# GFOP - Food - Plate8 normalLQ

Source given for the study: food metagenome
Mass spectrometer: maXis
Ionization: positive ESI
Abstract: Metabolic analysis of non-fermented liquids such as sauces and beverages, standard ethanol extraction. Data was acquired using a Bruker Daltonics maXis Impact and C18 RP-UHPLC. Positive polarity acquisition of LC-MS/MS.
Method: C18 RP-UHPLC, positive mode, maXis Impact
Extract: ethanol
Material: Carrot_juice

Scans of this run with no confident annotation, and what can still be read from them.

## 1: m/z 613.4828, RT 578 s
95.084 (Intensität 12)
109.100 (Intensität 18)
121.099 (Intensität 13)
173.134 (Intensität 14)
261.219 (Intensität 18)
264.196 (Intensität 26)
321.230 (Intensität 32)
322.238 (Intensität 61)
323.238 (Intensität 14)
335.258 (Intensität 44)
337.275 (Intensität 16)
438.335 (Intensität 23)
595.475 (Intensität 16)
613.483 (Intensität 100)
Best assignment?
Tentative composition C39H65O5+.

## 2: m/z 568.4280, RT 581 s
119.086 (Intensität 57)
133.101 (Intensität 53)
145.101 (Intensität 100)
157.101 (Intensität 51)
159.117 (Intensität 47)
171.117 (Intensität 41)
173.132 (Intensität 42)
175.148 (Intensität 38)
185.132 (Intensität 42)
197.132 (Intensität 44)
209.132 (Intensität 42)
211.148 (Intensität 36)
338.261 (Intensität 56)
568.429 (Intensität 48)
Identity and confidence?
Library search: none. Tentative formulas, best first: C36H59NO2P+ (score 0.15, explains 100%). By mass alone: 173.132 C13H17+, 171.117 C13H15+, 159.117 C12H15+, 157.101 C12H13+, 145.101 C11H13+, 133.101 C10H13+, 119.086 C9H11+.

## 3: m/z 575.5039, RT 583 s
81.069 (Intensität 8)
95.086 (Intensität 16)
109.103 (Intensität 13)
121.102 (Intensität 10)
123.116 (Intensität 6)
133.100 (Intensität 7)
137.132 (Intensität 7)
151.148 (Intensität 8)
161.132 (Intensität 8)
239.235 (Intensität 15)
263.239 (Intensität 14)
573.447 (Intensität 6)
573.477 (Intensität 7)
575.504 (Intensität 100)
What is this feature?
Tentative composition C37H67O4+. This spectrum alone may not be enough to confirm it.
Annotated peaks: 81.069 C6H9+; 95.086 C7H11+; 121.102 C9H13+; 123.116 C9H15+; 133.100 C10H13+; 137.132 C10H17+; 151.148 C11H19+; 161.132 C12H17+; 575.504 C37H67O4+ precursor

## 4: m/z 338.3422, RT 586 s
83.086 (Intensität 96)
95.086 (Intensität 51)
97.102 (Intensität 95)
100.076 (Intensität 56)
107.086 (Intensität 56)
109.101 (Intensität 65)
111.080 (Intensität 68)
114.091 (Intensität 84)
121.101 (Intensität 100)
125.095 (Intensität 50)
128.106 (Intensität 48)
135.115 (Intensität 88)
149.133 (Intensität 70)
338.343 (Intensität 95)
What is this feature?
C22H44NO+; most likely C22H43NO as [M+H]+. No structure assigned. Likely class: Fatty Acyls.
Annotated peaks: 83.086 C6H11+; 95.086 C7H11+; 97.102 C7H13+; 100.076 C5H10NO+; 107.086 C8H11+; 109.101 C8H13+; 111.080 C7H11O+; 114.091 C6H12NO+; 121.101 C9H13+; 125.095 C8H13O+; 149.133 C11H17+; 338.343 C22H44NO+ precursor

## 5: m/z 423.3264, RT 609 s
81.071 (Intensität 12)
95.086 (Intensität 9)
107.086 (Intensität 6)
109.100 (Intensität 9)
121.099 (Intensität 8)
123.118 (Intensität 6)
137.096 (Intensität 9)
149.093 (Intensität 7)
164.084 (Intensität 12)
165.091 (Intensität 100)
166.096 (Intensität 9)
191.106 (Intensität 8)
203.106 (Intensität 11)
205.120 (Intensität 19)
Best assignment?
Tentative composition C29H43O2+.
Annotated peaks: 81.071 C6H9+; 95.086 C7H11+; 107.086 C8H11+; 109.100 C8H13+; 137.096 C9H13O+; 164.084 C10H12O2+•; 165.091 C10H13O2+; 191.106 C12H15O2+; 203.106 C13H15O2+
Structure candidates, most likely first: 7% Vatiquinone, CC(C)=CCCC(C)=CCCC(C)=CCCC(C)(O)CCC1=C(C)C(=O)C(C)=C(C)C1=O as [M+H-H2O]+; 6% CC(C=CC1C(C)CCCC1(C)C)=CC=CC1(C)CCc2c(C)c(O)c(C)c(C)c2O1 as [M+H]+; 4% CC(C)=CCCC(C)=CCCC(C)=CC=CC1(C)CCc2c(C)c(O)c(C)c(C)c2O1 as [M+H]+ (in silico); 83% not listed

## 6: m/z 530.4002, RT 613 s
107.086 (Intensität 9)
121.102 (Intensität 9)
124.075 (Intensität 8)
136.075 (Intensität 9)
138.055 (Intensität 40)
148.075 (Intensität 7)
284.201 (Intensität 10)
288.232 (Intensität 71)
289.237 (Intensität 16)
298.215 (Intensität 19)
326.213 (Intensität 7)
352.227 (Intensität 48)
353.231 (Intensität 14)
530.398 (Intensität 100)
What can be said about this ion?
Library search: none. No confident formula. By mass alone: 138.055 C7H8NO2+, 121.102 C9H13+, 107.086 C8H11+.

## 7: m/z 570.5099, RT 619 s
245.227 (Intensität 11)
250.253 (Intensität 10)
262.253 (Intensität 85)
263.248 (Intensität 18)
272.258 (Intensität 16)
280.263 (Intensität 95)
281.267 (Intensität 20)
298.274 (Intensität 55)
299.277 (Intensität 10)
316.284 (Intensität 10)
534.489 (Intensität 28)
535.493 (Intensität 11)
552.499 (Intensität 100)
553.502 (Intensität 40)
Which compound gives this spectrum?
C34H68NO5+; most likely C34H67NO5 as [M+H]+. No structure assigned.
Annotated peaks: 245.227 C18H29+; 250.253 C17H32N+; 262.253 C18H32N+; 272.258 C16H34NO2+; 280.263 C18H34NO+; 298.274 C18H36NO2+; 316.284 C18H38NO3+; 534.489 C34H64NO3+ (loss of 2 H2O); 552.499 C34H66NO4+ (loss of H2O)

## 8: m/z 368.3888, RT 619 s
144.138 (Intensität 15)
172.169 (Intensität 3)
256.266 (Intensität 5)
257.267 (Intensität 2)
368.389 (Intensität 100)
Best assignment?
[M+H]+ of C24H49NO; a weak lead is N-octylhexadecanamide, CCCCCCCCCCCCCCCC(=O)NCCCCCCCC or something close to it. Likely class: Fatty Acyls.
Annotated peaks: 144.138 C8H18NO+; 172.169 C10H22NO+; 368.389 C24H50NO+ precursor
Structure candidates for C24H49NO [M+H]+, most likely first: 28% N-hexadecyloctanamide, CCCCCCCCCCCCCCCCNC(=O)CCCCCCC; 13% N-octylhexadecanamide, CCCCCCCCCCCCCCCC(=O)NCCCCCCCC; 5% amylamine-C19:0, CCCCCCCCCCCCCCCCCCC(=O)NCCCCC; 54% not listed

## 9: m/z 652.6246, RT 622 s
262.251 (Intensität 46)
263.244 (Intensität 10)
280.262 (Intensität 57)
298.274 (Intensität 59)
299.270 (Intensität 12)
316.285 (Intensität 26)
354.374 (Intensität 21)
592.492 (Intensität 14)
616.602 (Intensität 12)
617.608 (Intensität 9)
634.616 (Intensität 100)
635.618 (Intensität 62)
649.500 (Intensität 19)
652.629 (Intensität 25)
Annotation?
The ion is C41H82NO4+.

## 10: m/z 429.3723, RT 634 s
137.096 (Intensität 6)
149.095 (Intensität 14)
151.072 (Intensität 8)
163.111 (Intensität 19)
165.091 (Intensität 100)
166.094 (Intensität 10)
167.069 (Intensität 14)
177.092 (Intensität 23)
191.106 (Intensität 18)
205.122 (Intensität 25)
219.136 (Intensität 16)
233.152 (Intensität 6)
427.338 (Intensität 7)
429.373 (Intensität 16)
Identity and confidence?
C29H49O2+; most likely C29H48O2 as [M+H]+. No structure assigned. Likely class: Prenol lipids.
Annotated peaks: 137.096 C9H13O+; 149.095 C10H13O+; 163.111 C11H15O+; 165.091 C10H13O2+; 177.092 C11H13O2+; 191.106 C12H15O2+; 205.122 C13H17O2+; 429.373 C29H49O2+ precursor
Structure candidates for C29H48O2 [M+H]+, most likely first: 30% C=C(C)CCCC(C)CCCC(C)CCCC1(C)CCc2c(C)c(O)c(C)c(C)c2O1; 3% C=C(C)C(CCC(C)CCCC(C)C)CCC1(C)CCc2c(C)c(O)c(C)c(C)c2O1; 67% not listed

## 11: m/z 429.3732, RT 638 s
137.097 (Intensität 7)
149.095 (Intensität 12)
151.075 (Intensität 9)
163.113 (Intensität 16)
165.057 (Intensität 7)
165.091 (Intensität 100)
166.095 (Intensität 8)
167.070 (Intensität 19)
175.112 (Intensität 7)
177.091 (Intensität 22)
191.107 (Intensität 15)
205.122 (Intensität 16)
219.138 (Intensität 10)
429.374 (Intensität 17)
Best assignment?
Tentative composition C29H49O2+.
Annotated peaks: 137.097 C9H13O+; 149.095 C10H13O+; 151.075 C9H11O2+; 163.113 C11H15O+; 165.091 C10H13O2+; 175.112 C12H15O+; 177.091 C11H13O2+; 191.107 C12H15O2+; 205.122 C13H17O2+; 219.138 C14H19O2+; 429.374 C29H49O2+ precursor
Structure candidates, most likely first: 30% Cc1c(C)c2c(c(C)c1O)C=CC(C)(CCCC(C)CCCC(C)CCCC(C)C)O2 as [M+H]+; 7% Tocopherylquinone, CC1=C(C)C(=O)C(CCC(C)(O)CCCC(C)CCCC(C)CCCC(C)C)=C(C)C1=O as [M+H-H2O]+; 63% not listed

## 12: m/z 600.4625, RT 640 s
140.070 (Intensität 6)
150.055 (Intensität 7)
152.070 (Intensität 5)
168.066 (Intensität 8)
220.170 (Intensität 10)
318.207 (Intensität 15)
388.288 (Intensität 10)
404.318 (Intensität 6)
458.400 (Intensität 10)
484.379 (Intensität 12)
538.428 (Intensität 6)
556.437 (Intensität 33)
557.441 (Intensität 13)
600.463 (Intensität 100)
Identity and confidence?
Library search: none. No confident formula. By mass alone: 168.066 C8H10NO3+, 140.070 C7H10NO2+.

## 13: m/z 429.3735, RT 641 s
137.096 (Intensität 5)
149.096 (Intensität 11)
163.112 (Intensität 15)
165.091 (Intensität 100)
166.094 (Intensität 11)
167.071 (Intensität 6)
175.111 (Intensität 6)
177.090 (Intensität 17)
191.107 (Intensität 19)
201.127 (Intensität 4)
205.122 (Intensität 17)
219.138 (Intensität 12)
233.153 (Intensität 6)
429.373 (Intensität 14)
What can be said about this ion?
C29H49O2+; most likely C29H48O2 as [M+H]+. No structure assigned. Likely class: Prenol lipids.
Annotated peaks: 137.096 C9H13O+; 149.096 C10H13O+; 163.112 C11H15O+; 165.091 C10H13O2+; 175.111 C12H15O+; 177.090 C11H13O2+; 191.107 C12H15O2+; 201.127 C14H17O+; 205.122 C13H17O2+; 219.138 C14H19O2+; 233.153 C15H21O2+; 429.373 C29H49O2+ precursor
Structure candidates for C29H48O2 [M+H]+, most likely first: 30% C=C(C)CCCC(C)CCCC(C)CCCC1(C)CCc2c(C)c(O)c(C)c(C)c2O1; 3% C=C(C)C(CCC(C)CCCC(C)C)CCC1(C)CCc2c(C)c(O)c(C)c(C)c2O1; 67% not listed

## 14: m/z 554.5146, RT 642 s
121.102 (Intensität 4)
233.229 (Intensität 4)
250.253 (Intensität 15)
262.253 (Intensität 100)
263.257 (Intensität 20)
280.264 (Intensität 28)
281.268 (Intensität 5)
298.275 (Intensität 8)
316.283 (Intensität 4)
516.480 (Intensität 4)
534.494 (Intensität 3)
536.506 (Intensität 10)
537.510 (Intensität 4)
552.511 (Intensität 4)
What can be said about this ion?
A weak lead: Cer 34:1;O3, C34H67NO4, [M+H]+.
Annotated peaks: 250.253 C17H32N+; 262.253 C18H32N+; 280.264 C18H34NO+

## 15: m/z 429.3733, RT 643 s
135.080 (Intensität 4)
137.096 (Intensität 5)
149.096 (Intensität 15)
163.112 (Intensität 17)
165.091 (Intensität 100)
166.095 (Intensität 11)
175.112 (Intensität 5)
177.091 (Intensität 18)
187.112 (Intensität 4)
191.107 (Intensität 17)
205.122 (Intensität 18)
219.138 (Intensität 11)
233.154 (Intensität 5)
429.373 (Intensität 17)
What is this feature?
C29H49O2+; most likely C29H48O2 as [M+H]+. No structure assigned. Likely class: Prenol lipids.
Annotated peaks: 135.080 C9H11O+; 137.096 C9H13O+; 149.096 C10H13O+; 163.112 C11H15O+; 165.091 C10H13O2+; 175.112 C12H15O+; 177.091 C11H13O2+; 187.112 C13H15O+; 191.107 C12H15O2+; 205.122 C13H17O2+; 219.138 C14H19O2+; 233.154 C15H21O2+; 429.373 C29H49O2+ precursor
Structure candidates for C29H48O2 [M+H]+, most likely first: 30% C=C(C)CCCC(C)CCCC(C)CCCC1(C)CCc2c(C)c(O)c(C)c(C)c2O1; 3% C=C(C)C(CCC(C)CCCC(C)C)CCC1(C)CCc2c(C)c(O)c(C)c(C)c2O1; 67% not listed

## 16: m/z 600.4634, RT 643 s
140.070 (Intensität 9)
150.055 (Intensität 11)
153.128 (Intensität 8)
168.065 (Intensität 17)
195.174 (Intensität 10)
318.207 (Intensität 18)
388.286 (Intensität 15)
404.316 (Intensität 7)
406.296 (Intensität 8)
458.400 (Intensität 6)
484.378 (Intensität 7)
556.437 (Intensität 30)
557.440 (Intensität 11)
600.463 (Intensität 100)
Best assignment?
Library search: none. Tentative formulas, best first: C37H62NO5+ (score 0.75, explains 87%). Under C37H62NO5+: main product ions: 556.437 C35H58NO4+, 484.378 C31H50NO3+, 458.400 C30H52NO2+, 406.296 C24H40NO4+, 404.316 C25H42NO3+, 388.286 C24H38NO3+, 318.207 C19H28NO3+, 195.174 C13H23O+, 168.065 C8H10NO3+, 153.128 C10H17O+, 150.055 C8H8NO2+.

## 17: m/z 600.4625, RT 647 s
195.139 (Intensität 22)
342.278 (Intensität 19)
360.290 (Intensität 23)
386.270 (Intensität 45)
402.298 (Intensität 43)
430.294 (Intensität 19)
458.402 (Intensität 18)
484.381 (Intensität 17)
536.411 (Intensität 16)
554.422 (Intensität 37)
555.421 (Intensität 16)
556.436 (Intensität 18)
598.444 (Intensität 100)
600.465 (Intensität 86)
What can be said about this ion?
Tentative composition C37H62NO5+.
Annotated peaks: 195.139 C12H19O2+; 342.278 C23H36NO+; 360.290 C23H38NO2+; 386.270 C24H36NO3+; 402.298 C25H40NO3+; 430.294 C26H40NO4+; 536.411 C35H54NO3+ (loss of C2H8O2); 554.422 C35H56NO4+ (loss of C2H6O); 556.436 C35H58NO4+ (loss of C2H4O); 600.465 C37H62NO5+ precursor

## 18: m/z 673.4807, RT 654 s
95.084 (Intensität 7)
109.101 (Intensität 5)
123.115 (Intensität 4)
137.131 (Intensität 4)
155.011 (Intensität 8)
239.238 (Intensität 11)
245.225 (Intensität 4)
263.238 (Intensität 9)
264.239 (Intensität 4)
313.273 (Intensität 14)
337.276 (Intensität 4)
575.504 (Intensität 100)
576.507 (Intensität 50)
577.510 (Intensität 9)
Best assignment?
Likely the lipid PA 34:2 (C37H69O8P, [M+H]+). This ion alone may not settle the call.
Annotated peaks: 109.101 C8H13+; 155.011 C3H8O5P+; 263.238 C18H31O+; 313.273 C19H37O3+; 575.504 C37H67O4+ (loss of H3PO4)

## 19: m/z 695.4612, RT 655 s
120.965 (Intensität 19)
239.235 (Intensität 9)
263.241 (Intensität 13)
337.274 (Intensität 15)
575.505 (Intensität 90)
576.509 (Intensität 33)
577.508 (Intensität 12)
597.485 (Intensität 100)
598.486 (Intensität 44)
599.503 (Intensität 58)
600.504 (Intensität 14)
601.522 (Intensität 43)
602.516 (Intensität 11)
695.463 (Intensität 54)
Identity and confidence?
C37H69NaO8P+; most likely C37H69O8P as [M+Na]+. No structure assigned.

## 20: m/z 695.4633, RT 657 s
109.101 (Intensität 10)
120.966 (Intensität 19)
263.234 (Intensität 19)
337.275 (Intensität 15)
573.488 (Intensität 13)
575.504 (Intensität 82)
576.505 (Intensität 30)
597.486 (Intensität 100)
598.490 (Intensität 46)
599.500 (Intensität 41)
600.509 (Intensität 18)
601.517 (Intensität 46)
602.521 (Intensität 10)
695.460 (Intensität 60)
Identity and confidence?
C37H69NaO8P+; most likely C37H69O8P as [M+Na]+. No structure assigned.

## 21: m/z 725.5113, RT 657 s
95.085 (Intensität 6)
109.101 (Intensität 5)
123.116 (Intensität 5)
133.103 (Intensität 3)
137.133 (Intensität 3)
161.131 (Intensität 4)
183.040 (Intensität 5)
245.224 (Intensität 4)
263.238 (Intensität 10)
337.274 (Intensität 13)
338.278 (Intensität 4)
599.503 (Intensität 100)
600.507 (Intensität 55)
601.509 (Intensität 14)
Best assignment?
C41H74O8P+; most likely C41H73O8P as [M+H]+. No structure assigned.
Annotated peaks: 95.085 C7H11+; 109.101 C8H13+; 123.116 C9H15+; 263.238 C18H31O+; 337.274 C21H37O3+; 599.503 C39H67O4+
Structure candidates for C41H73O8P [M+H]+, most likely first: 30% CCCCCC=CCC=CCCCCCCCC(=O)OCC(COP(=O)(O)OCC)OC(=O)CCCCCCCC=CCC=CCCCCC; 9% CCC=CCC=CCC=CCCCCCCCCCC(=O)OC(COC(=O)CCCCCCCC=CCCCCCC)COP(=O)(O)OCC; 61% not listed

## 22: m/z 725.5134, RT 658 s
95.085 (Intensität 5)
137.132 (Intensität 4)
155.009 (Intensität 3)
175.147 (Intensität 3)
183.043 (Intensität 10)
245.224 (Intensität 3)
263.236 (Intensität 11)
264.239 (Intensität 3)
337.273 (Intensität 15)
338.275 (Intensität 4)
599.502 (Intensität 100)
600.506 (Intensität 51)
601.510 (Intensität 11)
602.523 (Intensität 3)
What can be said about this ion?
C41H74O8P+; most likely C41H73O8P as [M+H]+. No structure assigned.
Annotated peaks: 95.085 C7H11+; 137.132 C10H17+; 183.043 C12H7O2+; 263.236 C18H31O+; 337.273 C21H37O3+; 599.502 C39H67O4+
Structure candidates for C41H73O8P [M+H]+, most likely first: 30% CCCCCC=CCC=CCCCCCCCC(=O)OCC(COP(=O)(O)OCC)OC(=O)CCCCCCCC=CCC=CCCCCC; 9% CCC=CCC=CCC=CCCCCCCCCCC(=O)OC(COC(=O)CCCCCCCC=CCCCCCC)COP(=O)(O)OCC; 61% not listed

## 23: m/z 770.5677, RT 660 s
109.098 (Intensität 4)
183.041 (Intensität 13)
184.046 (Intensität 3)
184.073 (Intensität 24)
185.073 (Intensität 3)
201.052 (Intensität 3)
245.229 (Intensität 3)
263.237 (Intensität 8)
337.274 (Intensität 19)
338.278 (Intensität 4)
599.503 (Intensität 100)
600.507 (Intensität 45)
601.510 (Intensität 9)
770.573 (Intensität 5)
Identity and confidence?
Tentative composition C43H81NO8P+.
Annotated peaks: 183.041 C5H12O5P+; 184.073 C5H15NO4P+; 263.237 C18H31O+; 337.274 C21H37O3+; 599.503 C39H67O4+; 770.573 C43H81NO8P+ precursor

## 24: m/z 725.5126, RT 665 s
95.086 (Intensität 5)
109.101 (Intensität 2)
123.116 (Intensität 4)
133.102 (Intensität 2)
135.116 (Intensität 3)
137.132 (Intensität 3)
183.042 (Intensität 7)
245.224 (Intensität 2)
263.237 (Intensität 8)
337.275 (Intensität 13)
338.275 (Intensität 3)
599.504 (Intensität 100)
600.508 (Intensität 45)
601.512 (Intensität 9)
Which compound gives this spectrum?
C41H74O8P+; most likely C41H73O8P as [M+H]+. No structure assigned.
Annotated peaks: 95.086 C7H11+; 183.042 C5H12O5P+; 263.237 C18H31O+; 337.275 C21H37O3+; 599.504 C39H67O4+
Structure candidates for C41H73O8P [M+H]+, most likely first: 30% CCCCCC=CCC=CCCCCCCCC(=O)OCC(COP(=O)(O)OCC)OC(=O)CCCCCCCC=CCC=CCCCCC; 9% CCC=CCC=CCC=CCCCCCCCCCC(=O)OC(COC(=O)CCCCCCCC=CCCCCCC)COP(=O)(O)OCC; 61% not listed

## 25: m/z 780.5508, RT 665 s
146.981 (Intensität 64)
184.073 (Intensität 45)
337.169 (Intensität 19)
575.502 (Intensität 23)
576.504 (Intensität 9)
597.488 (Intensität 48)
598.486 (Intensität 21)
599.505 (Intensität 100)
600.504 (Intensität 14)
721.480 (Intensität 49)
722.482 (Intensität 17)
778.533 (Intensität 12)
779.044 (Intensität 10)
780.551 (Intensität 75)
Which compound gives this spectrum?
Likely the lipid PC 36:5 (C44H78NO8P, [M+H]+).
Annotated peaks: 184.073 C5H15NO4P+; 575.502 C37H67O4+; 597.488 C39H65O4+; 599.505 C39H67O4+; 721.480 C41H70O8P+ (loss of C3H9N); 780.551 C44H79NO8P+ precursor

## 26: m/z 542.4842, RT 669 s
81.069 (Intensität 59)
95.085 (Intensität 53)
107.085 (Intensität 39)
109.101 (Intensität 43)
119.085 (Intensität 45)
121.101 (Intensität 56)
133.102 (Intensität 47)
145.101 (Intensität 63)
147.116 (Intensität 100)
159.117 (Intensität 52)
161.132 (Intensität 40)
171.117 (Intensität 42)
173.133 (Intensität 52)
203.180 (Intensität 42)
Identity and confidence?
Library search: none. No confident formula. By mass alone: 173.133 C13H17+, 171.117 C13H15+, 161.132 C12H17+, 159.117 C12H15+, 147.116 C11H15+, 145.101 C11H13+, 133.102 C10H13+, 121.101 C9H13+, 119.085 C9H11+, 109.101 C8H13+, 107.085 C8H11+, 95.085 C7H11+, 81.069 C6H9+.

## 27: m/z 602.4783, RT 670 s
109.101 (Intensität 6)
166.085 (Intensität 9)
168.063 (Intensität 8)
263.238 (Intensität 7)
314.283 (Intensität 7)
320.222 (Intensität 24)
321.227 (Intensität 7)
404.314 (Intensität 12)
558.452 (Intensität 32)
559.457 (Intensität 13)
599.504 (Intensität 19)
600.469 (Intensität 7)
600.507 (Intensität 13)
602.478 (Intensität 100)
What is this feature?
Tentative composition C37H64NO5+.
Annotated peaks: 109.101 C8H13+; 166.085 C9H12NO2+; 263.238 C18H31O+; 314.283 C22H36N+; 320.222 C19H30NO3+; 404.314 C25H42NO3+; 558.452 C35H60NO4+ (loss of C2H4O); 602.478 C37H64NO5+ precursor

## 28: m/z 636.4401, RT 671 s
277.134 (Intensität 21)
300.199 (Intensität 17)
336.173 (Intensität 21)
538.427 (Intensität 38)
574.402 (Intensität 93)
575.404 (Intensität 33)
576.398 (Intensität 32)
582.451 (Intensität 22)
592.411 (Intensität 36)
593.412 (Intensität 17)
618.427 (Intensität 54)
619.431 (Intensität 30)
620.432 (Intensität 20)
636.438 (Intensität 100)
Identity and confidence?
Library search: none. No confident formula. Mass differences fit H2O to 618.427.

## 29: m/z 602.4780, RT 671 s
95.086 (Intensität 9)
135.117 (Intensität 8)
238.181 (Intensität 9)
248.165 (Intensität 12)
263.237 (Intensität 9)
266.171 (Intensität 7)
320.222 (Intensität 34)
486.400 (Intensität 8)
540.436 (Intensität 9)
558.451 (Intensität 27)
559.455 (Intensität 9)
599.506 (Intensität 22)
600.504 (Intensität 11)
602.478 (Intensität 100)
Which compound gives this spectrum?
Tentative composition C37H64NO5+.
Annotated peaks: 135.117 C10H15+; 238.181 C14H24NO2+; 248.165 C15H22NO2+; 263.237 C18H31O+; 320.222 C19H30NO3+; 558.451 C35H60NO4+ (loss of C2H4O); 602.478 C37H64NO5+ precursor
